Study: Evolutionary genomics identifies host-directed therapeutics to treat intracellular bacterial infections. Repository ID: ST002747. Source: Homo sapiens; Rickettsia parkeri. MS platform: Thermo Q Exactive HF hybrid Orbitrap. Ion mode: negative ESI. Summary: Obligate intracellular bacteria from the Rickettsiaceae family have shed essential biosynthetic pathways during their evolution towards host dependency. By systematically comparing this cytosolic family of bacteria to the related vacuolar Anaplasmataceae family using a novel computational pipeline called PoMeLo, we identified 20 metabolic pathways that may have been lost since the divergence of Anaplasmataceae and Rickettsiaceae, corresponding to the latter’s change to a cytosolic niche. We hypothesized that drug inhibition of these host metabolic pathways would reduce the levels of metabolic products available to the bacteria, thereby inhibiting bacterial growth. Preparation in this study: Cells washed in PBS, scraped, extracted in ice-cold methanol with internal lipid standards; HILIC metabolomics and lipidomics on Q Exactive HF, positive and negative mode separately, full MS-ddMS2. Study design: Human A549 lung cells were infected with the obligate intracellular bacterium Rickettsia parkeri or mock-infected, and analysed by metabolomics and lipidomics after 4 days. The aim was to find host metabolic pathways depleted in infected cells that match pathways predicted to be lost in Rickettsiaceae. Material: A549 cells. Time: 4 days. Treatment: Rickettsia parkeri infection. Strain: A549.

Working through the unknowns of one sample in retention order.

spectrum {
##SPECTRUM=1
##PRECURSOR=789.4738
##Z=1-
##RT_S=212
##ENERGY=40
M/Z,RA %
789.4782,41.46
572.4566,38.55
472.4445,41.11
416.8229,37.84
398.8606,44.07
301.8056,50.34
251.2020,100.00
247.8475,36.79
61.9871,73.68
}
Tentative composition C44H70O10P-. This scan alone may not settle the call. Much of the strong signal is not assigned to this ion.

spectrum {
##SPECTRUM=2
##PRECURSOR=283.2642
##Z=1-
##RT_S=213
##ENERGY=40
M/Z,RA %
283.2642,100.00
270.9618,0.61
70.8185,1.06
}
Composition C18H35O2-; not identified further. Possibly formed in the source.

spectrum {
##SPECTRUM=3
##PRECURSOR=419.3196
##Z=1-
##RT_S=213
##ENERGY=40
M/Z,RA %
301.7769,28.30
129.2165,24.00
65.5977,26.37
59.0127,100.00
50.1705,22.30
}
Tentative composition C23H45O6-. What was isolated is the M+2 isotope of that ion.

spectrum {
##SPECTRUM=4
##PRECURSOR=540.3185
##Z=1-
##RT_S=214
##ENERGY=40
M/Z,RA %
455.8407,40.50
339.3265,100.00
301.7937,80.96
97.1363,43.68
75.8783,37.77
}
Tentative composition C28H46NO9-. Much of the strong signal is not assigned to this ion.

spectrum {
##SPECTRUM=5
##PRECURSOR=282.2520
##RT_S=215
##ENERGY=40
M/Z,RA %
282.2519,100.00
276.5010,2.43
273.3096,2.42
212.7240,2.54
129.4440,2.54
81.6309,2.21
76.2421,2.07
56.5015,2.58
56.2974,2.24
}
Tentative composition C18H33O2-. What was isolated is the M+1 isotope of that ion.

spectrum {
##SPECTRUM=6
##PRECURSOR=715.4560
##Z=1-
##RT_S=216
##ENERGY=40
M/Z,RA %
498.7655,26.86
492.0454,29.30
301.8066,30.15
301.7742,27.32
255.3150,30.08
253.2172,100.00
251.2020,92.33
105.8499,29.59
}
Likely formula C38H69O10P ([M-H]-, ion C38H68O10P-). Likely class: Glycerophospholipids. This scan alone may not settle the call. Estimated probability 0.83.
Peaks: 251.2020 C16H27O2-; 253.2172 C16H29O2-

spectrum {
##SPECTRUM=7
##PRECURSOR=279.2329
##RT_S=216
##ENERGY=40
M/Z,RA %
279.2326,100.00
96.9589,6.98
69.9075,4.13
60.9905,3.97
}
Tentative composition C18H31O2-.

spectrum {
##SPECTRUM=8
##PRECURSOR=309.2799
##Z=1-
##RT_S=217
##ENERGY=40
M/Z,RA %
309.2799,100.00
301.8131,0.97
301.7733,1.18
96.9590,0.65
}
Tentative composition C20H37O2-. This scan alone may not settle the call.

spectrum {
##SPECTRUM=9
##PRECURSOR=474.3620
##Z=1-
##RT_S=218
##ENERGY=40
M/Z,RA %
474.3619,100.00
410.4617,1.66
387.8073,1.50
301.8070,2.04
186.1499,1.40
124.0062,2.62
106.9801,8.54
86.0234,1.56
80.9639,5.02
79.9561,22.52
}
Tentative composition C26H52NO4S-.

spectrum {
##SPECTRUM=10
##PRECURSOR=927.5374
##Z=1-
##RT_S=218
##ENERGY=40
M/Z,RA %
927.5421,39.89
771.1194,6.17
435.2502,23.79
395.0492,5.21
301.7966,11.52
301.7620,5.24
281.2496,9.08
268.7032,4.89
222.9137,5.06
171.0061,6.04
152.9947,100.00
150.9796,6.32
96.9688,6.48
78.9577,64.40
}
[M-H]- of C45H86O15P2; a weak lead is CCCCCCCCC=CCCCCCCCC(=O)OCC(O)COP(=O)(O)OCC(O)COP(=O)(O)OCC(O)COC(=O)CCCCCCCC=CCCCCCCCC or something close to it. Estimated probability 0.53.
Peaks: 96.9688 H2O4P-; 150.9796 C3H4O5P-; 152.9947 C3H6O5P-; 171.0061 C3H8O6P-; 435.2502 C21H40O7P-; 927.5421 precursor
Ranked candidates for C45H86O15P2 [M-H]-: CCCCCCCCC=CCCCCCCCC(=O)OCC(O)COP(=O)(O)OCC(O)COP(=O)(O)OCC(O)COC(=O)CCCCCCCC=CCCCCCCCC: 53%; something else: 47%

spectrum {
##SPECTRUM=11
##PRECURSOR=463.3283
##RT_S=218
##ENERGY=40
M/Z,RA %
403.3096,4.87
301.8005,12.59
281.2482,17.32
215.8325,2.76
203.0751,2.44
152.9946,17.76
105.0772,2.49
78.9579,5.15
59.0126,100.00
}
Tentative composition C24H47O8-. This scan alone may not settle the call.

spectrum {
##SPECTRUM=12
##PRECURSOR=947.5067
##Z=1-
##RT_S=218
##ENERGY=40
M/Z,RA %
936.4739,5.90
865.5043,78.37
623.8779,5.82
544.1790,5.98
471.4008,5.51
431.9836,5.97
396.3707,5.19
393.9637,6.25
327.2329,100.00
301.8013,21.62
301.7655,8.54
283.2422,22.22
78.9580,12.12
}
Likely formula C47H82O15P2 ([M-H]-, ion C47H81O15P2-). Estimated probability 0.78.
Peaks: 78.9580 O3P-; 283.2422 C21H31-; 327.2329 C22H31O2-
Ranked candidates for C47H82O15P2 [M-H]-: CCC=CCC=CCC=CCC=CCC=CCC=CCCC(=O)OCC(O)COP(=O)(O)OCC(O)COP(=O)(O)OCC(O)COC(=O)CCCCCCCCCCCCCCC: 16%; something else: 84%

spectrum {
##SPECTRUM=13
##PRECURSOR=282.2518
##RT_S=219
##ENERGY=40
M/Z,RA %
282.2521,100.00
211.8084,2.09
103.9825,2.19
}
Tentative composition C18H33O2-. What was isolated is the M+1 isotope of that ion.

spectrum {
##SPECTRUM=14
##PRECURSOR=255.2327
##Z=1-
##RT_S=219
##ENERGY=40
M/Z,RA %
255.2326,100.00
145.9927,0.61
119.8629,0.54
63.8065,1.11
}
Tentative composition C16H31O2-. This scan alone may not settle the call.

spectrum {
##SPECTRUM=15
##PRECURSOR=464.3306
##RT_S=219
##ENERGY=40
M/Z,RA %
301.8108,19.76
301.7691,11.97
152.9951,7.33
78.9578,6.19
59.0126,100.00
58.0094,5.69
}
Tentative composition C24H47O8-. What was isolated is the M+1 isotope of that ion.

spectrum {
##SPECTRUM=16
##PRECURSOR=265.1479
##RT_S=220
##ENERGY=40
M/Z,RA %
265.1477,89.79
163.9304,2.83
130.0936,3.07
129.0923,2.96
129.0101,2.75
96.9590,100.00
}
Tentative composition C12H25O4S-. Estimated probability 0.51.
Peaks: 96.9590 HO4S- (loss of C12H24); 265.1477 precursor
Ranked candidates for C12H26O4S [M-H]-: Dodecyl sulfate, CCCCCCCCCCCCOS(=O)(=O)O: 30%; something else: 70%

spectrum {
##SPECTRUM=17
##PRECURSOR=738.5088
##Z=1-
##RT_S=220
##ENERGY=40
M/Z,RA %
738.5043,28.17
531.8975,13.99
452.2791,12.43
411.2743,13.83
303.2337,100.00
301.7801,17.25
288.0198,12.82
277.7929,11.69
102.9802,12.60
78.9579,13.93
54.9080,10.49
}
Probably PE 36:4, C41H74NO8P, as [M-H]-. Estimated probability 0.80.
Peaks: 288.0198 C14H9O5P-•; 738.5043 precursor

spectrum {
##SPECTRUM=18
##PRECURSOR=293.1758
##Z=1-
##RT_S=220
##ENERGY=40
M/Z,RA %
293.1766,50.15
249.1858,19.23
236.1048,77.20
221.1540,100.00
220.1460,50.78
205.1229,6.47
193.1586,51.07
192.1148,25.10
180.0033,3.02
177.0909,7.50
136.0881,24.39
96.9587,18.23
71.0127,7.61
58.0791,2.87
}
Mass differences fit CO2 to 249.1858.

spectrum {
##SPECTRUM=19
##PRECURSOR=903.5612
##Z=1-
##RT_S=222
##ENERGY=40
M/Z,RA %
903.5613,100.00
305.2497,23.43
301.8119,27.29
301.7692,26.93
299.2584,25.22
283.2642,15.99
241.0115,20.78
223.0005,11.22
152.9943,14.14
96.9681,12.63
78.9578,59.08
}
Composition C47H84O14P-; not identified further.

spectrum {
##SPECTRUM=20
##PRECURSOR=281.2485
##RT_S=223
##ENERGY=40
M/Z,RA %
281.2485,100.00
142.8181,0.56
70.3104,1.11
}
Tentative composition C18H33O2-. This scan alone may not settle the call.

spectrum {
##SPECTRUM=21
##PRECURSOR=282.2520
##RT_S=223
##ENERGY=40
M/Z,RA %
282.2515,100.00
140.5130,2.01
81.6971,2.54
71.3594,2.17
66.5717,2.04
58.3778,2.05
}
Tentative composition C18H33O2-. What was isolated is the M+1 isotope of that ion.

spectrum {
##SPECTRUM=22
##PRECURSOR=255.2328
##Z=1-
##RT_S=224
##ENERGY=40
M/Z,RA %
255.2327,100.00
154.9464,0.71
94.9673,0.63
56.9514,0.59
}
Tentative composition C16H31O2-. Possibly formed in the source.
